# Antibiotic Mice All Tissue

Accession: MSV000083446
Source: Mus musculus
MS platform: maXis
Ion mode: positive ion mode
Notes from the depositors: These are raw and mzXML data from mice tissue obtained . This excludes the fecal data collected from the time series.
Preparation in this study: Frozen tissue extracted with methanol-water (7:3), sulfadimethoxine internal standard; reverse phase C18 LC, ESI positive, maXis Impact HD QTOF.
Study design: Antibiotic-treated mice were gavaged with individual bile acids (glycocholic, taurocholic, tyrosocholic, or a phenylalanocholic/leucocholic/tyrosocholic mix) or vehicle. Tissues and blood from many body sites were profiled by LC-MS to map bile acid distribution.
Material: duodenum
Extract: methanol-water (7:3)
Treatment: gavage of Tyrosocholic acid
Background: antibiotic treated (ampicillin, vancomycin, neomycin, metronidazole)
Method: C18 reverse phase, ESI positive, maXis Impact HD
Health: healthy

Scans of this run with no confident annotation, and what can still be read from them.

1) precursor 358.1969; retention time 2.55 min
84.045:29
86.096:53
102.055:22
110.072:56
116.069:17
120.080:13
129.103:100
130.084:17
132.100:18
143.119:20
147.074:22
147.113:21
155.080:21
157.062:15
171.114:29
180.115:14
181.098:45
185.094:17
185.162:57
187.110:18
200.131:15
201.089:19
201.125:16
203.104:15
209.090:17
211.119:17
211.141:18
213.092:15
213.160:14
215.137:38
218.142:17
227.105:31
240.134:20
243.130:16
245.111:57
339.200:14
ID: Low-mass fragments fit 102.055 C4H8NO2+, 86.096 C5H12N+, 84.045 C4H6NO+.

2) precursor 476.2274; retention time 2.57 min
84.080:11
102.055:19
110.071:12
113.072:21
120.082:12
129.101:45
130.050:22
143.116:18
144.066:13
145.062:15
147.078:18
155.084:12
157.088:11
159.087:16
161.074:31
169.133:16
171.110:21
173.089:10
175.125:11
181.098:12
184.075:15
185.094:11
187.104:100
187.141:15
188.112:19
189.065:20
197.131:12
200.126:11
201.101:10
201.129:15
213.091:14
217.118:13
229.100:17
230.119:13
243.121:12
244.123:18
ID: Low-mass fragments fit 144.066 C6H10NO3+, 130.050 C5H8NO3+, 102.055 C4H8NO2+.

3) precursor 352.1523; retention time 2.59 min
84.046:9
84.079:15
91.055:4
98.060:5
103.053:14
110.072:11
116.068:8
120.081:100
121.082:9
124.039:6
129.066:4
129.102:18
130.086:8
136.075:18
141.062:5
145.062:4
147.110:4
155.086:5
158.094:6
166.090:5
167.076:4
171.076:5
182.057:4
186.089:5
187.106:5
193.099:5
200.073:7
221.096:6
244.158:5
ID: Low-mass fragments fit 155.086 C12H11+, 120.081 C8H10N+, 103.053 C8H7+.

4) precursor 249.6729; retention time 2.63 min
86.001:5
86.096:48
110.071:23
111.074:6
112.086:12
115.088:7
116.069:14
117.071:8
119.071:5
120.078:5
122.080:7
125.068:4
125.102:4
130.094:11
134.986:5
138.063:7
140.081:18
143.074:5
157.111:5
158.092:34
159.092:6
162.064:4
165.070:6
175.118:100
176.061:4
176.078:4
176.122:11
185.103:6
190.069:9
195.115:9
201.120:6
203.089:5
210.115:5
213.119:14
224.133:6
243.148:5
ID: Not annotated.

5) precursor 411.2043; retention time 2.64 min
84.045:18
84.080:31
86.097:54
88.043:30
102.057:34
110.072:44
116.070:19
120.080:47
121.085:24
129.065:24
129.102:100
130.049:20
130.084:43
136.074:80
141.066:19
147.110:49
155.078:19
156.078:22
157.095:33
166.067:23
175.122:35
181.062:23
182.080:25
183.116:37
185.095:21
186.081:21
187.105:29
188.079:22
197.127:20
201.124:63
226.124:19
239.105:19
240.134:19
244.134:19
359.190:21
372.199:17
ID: Low-mass fragments fit 121.085 C5H13O3+, 120.080 C8H10N+, 86.097 C5H12N+.

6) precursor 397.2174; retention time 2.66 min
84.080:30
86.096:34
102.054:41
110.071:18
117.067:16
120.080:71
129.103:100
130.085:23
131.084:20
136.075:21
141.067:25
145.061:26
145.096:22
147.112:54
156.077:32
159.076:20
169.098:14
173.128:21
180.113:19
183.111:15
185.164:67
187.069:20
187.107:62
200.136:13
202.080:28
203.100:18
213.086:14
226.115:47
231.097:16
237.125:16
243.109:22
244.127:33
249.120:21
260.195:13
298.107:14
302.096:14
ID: Low-mass fragments fit 147.112 C6H15N2O2+, 120.080 C8H10N+, 102.054 C4H8NO2+.

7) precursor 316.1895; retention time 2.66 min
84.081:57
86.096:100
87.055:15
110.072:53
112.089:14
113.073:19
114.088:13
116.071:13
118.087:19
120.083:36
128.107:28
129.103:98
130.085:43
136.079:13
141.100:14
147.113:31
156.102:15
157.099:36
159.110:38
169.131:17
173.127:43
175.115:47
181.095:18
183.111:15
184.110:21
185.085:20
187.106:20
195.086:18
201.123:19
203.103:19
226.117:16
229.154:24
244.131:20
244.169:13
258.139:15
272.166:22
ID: Best ion formula, uncertain: C19H26NO3+. This spectrum alone may not be enough to confirm it. Much of the strong signal is not assigned to this ion.

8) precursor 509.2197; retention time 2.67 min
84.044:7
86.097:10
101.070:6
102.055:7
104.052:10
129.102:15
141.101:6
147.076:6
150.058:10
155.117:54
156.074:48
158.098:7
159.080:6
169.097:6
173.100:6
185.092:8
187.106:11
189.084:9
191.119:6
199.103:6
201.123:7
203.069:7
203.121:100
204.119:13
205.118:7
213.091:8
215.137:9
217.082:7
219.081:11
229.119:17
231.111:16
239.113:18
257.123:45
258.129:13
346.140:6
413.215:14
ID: Low-mass fragments fit 102.055 C4H8NO2+, 101.070 C4H9N2O+, 84.044 C4H6NO+.

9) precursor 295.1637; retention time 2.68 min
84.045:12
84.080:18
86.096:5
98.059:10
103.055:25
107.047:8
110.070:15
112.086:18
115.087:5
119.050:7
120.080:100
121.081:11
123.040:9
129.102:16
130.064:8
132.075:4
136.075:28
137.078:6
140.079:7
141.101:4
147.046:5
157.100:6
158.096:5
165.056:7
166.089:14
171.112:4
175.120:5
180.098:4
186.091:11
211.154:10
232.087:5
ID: Peaks explained: 136.075 C8H10NO+, 120.080 C8H10N+. Best ion formula, uncertain: C15H23N2O4+.

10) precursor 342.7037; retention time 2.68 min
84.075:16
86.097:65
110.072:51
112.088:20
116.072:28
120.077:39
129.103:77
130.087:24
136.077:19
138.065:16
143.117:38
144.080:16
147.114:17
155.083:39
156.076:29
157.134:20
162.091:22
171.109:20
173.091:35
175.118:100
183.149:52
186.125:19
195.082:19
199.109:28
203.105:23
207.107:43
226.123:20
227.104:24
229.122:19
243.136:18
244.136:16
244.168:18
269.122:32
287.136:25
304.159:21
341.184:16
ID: Low-mass fragments fit 130.087 C6H12NO2+, 86.097 C5H12N+.

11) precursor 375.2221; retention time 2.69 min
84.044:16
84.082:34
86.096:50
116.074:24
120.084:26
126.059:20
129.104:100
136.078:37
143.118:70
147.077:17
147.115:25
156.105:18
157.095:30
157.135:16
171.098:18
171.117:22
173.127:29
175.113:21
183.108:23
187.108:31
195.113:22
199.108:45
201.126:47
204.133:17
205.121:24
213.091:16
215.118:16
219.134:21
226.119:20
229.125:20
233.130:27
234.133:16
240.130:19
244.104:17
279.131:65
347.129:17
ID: Low-mass fragments fit 171.117 C13H15+, 86.096 C5H12N+, 84.044 C4H6NO+.

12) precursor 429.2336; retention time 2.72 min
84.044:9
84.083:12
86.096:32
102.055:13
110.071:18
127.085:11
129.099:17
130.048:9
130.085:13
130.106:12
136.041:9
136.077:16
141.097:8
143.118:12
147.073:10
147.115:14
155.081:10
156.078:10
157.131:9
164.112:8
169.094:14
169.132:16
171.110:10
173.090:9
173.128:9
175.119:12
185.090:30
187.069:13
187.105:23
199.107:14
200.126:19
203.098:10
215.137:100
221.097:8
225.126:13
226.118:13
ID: Ion formula C19H33N4O7+; adduct and structure open. This scan alone may not settle the call.

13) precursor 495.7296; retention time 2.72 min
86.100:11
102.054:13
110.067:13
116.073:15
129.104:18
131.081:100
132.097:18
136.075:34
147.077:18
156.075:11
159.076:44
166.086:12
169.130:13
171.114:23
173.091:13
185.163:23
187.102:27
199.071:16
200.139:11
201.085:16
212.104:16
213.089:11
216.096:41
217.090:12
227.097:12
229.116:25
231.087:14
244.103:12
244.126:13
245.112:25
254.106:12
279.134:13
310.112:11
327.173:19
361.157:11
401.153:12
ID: Low-mass fragments fit 159.076 C6H11N2O3+, 131.081 C5H11N2O2+, 102.054 C4H8NO2+.

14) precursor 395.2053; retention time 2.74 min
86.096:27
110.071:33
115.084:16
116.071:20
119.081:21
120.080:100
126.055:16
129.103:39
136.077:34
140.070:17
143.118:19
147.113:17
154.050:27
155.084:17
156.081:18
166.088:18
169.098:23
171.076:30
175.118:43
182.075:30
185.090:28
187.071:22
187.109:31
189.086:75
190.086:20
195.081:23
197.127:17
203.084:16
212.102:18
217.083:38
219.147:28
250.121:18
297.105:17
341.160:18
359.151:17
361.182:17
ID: Low-mass fragments fit 171.076 C7H11N2O3+, 120.080 C8H10N+, 86.096 C5H12N+.

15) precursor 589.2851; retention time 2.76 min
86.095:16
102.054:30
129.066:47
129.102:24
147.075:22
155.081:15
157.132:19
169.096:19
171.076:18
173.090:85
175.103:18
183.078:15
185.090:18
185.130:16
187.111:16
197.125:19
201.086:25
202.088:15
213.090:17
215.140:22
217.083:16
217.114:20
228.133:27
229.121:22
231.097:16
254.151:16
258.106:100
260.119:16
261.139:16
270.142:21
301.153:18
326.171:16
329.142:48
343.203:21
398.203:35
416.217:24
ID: Low-mass fragments fit 102.054 C4H8NO2+, 86.095 C5H12N+.

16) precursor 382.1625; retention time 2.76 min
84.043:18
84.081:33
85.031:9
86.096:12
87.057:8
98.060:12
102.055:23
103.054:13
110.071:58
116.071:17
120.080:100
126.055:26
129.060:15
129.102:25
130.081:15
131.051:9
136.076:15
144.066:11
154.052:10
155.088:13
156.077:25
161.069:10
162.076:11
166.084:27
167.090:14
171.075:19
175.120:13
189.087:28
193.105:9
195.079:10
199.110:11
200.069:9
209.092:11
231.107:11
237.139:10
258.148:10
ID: Low-mass fragments fit 120.080 C8H10N+, 110.071 C5H8N3+, 84.081 C5H10N+.
